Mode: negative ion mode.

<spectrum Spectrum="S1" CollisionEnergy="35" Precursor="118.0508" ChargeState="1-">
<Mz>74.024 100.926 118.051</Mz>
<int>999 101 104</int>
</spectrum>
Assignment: Ion C4H8NO3-, likely [M-H]- of C4H9NO3; structure open. Observed at 0.7 min.
Peak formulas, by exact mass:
74.024 C2H4NO2- loss of C2H4O
118.051 precursor
Possible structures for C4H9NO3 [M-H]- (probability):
0.30 threonine, CC(O)C(N)C(=O)O
0.70 none of these

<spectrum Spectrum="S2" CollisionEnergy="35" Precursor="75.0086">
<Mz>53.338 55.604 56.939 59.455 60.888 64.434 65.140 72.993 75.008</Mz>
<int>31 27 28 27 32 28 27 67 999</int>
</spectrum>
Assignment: Ion formula probably C2H3O3-. Observed at 0.7 min.

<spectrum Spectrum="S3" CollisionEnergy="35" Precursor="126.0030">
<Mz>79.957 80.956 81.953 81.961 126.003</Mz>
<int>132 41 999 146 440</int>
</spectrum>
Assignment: Reads as inorganic or metal-containing ion. Observed at 0.7 min.

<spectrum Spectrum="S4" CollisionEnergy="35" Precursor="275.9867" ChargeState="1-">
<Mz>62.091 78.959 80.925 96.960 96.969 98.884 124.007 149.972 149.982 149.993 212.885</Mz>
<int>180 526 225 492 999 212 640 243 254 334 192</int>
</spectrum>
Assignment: Reads as inorganic or metal-containing ion. The spectrum may be mixed. Observed at 0.7 min.

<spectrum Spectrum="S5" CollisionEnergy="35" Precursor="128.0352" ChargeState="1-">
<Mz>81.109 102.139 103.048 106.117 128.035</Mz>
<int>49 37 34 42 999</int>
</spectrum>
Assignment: Ion formula probably C5H6NO3-. May be an in-source fragment. Observed at 0.7 min.

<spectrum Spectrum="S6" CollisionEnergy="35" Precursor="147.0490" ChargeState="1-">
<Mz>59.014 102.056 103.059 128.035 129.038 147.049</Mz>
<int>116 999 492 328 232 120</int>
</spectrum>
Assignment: Losses from the precursor: H2O to 129.038. Formula: undetermined. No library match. Observed at 0.7 min.

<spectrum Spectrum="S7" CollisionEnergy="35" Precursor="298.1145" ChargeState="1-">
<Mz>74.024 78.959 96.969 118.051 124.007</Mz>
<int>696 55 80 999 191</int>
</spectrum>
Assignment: Ion C10H20NO9-, likely [M+HCOO]- of C9H19NO7; structure open. Observed at 0.7 min.
Peak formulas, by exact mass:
74.024 C2H4NO2-
118.051 C4H8NO3- loss of C6H12O6
Possible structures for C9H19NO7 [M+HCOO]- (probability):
0.16 CC(O)C(N)C(=O)OCC(O)C(O)C(O)CO (in silico)
0.84 none of these

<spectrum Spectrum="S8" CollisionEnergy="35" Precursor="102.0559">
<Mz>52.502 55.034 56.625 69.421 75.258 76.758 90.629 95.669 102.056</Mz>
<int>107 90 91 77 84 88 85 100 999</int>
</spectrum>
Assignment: The ion is C4H8NO2-. May be an in-source fragment. Observed at 0.7 min.

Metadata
Species: Homo sapiens
Acquired on: Thermo Fusion Tribrid Orbitrap
Clinical group: non-IBD control
Material: colon biopsy
Treatment: none (non-IBD control)
Sample: factor: Control; sample source: Biopsy; chromatography: Reversed phase; ACQUITY UPLC CSH C18 (100 x 1 mm, 1.7 um)
Study: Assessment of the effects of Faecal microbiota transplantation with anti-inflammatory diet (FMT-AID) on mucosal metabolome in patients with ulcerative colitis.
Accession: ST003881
